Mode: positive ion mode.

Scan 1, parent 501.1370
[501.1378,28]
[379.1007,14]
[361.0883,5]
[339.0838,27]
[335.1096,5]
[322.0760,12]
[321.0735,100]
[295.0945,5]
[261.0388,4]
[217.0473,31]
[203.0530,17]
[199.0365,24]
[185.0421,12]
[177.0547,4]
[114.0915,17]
Fragments with one fitting formula: 114.0915 C6H12NO+. No confident formula. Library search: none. RT = 2.8 min

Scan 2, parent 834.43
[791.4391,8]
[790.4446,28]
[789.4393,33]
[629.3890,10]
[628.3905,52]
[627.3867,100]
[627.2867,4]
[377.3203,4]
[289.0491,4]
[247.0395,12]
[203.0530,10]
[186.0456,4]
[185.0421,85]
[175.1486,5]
Likely CC1CCC2(C(=O)OC3OC(CO)C(O)C(O)C3O)CCC3(C(=O)O)C(=CCC4C5(C)CCC(OC6OC(CO)C(O)C(O)C6O)C(C)(C)C5CCC43C)C2C1C or a close isomer (C42H66O15, [M+Na]+). What was isolated is the M+1 isotope of that ion. Confidence 0.78. RT = 2.8 min

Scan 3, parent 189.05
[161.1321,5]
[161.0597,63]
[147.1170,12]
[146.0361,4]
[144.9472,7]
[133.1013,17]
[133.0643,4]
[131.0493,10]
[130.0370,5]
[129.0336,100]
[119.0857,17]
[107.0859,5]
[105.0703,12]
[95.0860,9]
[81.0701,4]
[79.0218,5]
No confident formula. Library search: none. RT = 2.8 min

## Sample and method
Organism or sample type: Euphorbiaceae
Mass spectrometer: Q-Exactive Plus
Preparation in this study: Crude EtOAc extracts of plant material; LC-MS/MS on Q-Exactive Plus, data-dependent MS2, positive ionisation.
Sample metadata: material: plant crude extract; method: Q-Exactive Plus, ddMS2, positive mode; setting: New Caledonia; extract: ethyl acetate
Title: New Caledonian Euphorbiaceae part2
